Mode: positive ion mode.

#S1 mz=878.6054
strong (>30%): 227.2007 [C14H27O2+] 878.6061 [C42H88NO17+ precursor]
medium (5-30%): 89.0595 [C4H9O2+] 133.0844 228.2038
weak (<5%): 177.1125 [C8H17O4+] 877.0728
ID: [M+NH4]+ of C42H84O17; probably CCCCCCCCCCCC(=O)OCCOCCOCCOCCOCCOCCOCCOCCOCCOCCOCCOCCOCCOCCOCCO or a near isomer. Likely class: Fatty Acyls. (p = 0.76). Retention 371 s.
Candidates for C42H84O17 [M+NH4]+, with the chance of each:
- 76% CCCCCCCCCCCC(=O)OCCOCCOCCOCCOCCOCCOCCOCCOCCOCCOCCOCCOCCOCCOCCO
- 24% other

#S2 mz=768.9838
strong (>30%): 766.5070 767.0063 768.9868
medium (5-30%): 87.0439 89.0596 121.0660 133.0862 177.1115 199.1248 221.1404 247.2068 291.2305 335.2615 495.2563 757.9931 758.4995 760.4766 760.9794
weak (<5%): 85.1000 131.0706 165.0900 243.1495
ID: Small ions: 133.0862 C6H13O3+, 131.0706 C6H11O3+, 89.0596 C4H9O2+, 87.0439 C4H7O2+, 85.1000 C6H13+. Possible markers: 133.0862 (polyethylene glycol unit), 89.0596 (polyethylene glycol unit). No confident formula. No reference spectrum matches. Retention 370 s.

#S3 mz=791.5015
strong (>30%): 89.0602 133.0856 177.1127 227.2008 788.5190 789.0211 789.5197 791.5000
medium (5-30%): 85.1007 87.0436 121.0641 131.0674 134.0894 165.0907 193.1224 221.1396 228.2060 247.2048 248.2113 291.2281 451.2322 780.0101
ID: Small ions: 89.0602 C4H9O2+, 87.0436 C4H7O2+, 85.1007 C6H13+. Possible markers: 89.0602 (polyethylene glycol unit). No confident formula. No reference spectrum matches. Retention 370 s.

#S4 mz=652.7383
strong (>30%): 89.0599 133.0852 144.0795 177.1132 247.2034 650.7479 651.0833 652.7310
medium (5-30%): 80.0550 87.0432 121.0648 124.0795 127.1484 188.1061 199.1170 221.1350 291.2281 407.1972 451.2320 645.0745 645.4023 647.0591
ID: Small ions: 127.1484 C9H19+, 121.0648 C8H9O+, 89.0599 C4H9O2+, 87.0432 C4H7O2+. Possible markers: 89.0599 (polyethylene glycol unit). No confident formula. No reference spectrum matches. Retention 367 s.

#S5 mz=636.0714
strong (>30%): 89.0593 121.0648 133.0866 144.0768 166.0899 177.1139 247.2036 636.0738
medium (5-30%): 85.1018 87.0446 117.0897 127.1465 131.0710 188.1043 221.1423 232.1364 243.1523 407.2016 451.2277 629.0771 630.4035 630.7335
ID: Small ions: 133.0866 C6H13O3+, 131.0710 C6H11O3+, 121.0648 C8H9O+, 89.0593 C4H9O2+, 87.0446 C4H7O2+, 85.1018 C6H13+. Possible markers: 133.0866 (polyethylene glycol unit), 89.0593 (polyethylene glycol unit). No confident formula. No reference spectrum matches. Retention 367 s.

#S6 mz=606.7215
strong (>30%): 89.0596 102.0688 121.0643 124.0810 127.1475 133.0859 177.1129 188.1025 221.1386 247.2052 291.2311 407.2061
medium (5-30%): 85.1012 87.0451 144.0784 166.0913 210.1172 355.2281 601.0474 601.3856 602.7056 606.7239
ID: Small ions: 127.1475 C9H19+, 89.0596 C4H9O2+, 85.1012 C6H13+. Possible markers: 89.0596 (polyethylene glycol unit). No confident formula. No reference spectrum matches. Retention 368 s.

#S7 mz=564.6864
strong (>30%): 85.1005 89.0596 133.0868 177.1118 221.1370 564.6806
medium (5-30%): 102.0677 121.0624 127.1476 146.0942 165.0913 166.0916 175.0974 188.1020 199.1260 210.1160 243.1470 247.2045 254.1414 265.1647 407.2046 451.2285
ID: Small ions: 127.1476 C9H19+, 89.0596 C4H9O2+, 85.1005 C6H13+. Possible markers: 89.0596 (polyethylene glycol unit). No confident formula. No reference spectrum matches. Retention 370 s.

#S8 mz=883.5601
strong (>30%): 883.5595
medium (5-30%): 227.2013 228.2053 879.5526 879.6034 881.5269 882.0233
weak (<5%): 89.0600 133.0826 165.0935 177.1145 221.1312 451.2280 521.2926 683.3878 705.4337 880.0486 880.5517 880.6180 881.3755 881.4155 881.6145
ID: [M+Na]+ of C42H84O17; a weak lead is CCCCCCCCCCCC(=O)OCCOCCOCCOCCOCCOCCOCCOCCOCCOCCOCCOCCOCCOCCOCCO or something close to it. Retention 370 s.

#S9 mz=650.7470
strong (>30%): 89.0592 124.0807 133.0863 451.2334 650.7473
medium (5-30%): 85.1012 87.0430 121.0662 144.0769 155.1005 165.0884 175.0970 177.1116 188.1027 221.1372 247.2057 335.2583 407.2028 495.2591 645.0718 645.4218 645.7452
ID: Small ions: 133.0863 C6H13O3+, 89.0592 C4H9O2+, 87.0430 C4H7O2+, 85.1012 C6H13+. Possible markers: 133.0863 (polyethylene glycol unit), 89.0592 (polyethylene glycol unit). No confident formula. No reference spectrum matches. Retention 368 s.

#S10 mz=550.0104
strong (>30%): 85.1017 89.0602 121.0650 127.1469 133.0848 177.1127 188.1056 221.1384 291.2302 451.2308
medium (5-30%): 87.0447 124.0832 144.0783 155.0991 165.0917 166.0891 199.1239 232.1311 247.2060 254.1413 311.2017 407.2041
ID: Small ions: 165.0917 C10H13O2+, 127.1469 C9H19+, 121.0650 C8H9O+, 89.0602 C4H9O2+, 87.0447 C4H7O2+, 85.1017 C6H13+. Possible markers: 89.0602 (polyethylene glycol unit). No confident formula. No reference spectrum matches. Retention 370 s.

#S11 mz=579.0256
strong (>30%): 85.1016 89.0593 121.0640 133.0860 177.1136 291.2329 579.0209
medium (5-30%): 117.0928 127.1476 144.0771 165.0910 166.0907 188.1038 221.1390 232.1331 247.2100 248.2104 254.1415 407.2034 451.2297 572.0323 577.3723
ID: Small ions: 133.0860 C6H13O3+, 127.1476 C9H19+, 89.0593 C4H9O2+, 85.1016 C6H13+. Possible markers: 133.0860 (polyethylene glycol unit), 89.0593 (polyethylene glycol unit). No confident formula. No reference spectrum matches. Retention 369 s.

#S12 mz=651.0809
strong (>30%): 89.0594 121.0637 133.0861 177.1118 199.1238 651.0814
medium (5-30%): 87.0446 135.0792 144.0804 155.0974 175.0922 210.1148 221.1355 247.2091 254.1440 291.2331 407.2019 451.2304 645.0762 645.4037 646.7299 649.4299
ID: Small ions: 144.0804 C10H10N+, 133.0861 C6H13O3+, 89.0594 C4H9O2+, 87.0446 C4H7O2+. Possible markers: 133.0861 (polyethylene glycol unit), 89.0594 (polyethylene glycol unit). No confident formula. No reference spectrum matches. Retention 367 s.

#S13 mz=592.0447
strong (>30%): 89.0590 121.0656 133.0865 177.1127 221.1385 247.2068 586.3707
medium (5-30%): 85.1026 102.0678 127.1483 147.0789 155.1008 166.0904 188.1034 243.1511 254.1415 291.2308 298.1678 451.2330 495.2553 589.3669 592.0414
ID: Small ions: 133.0865 C6H13O3+, 127.1483 C9H19+, 89.0590 C4H9O2+. Possible markers: 133.0865 (polyethylene glycol unit), 89.0590 (polyethylene glycol unit). No confident formula. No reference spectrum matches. Retention 369 s.

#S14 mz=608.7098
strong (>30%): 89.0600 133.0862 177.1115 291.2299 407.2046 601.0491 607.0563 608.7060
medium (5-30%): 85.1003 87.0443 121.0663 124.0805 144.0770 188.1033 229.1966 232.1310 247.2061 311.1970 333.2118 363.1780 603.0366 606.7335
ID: Small ions: 133.0862 C6H13O3+, 89.0600 C4H9O2+, 87.0443 C4H7O2+, 85.1003 C6H13+. Possible markers: 133.0862 (polyethylene glycol unit), 89.0600 (polyethylene glycol unit). No confident formula. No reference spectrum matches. Retention 369 s.

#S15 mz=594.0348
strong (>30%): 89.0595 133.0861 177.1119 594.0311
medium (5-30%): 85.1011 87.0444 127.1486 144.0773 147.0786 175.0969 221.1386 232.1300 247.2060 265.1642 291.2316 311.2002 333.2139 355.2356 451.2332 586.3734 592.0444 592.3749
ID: Small ions: 133.0861 C6H13O3+, 127.1486 C9H19+, 89.0595 C4H9O2+, 87.0444 C4H7O2+, 85.1011 C6H13+. Possible markers: 133.0861 (polyethylene glycol unit), 89.0595 (polyethylene glycol unit). No confident formula. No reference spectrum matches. Retention 369 s.

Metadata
Organism or sample type: Homo sapiens
Instrument: maXis
Study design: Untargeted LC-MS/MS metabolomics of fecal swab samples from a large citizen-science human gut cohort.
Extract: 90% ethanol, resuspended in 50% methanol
Clinical group: healthy
Material: feces
Project: AmericanGut3K dataset
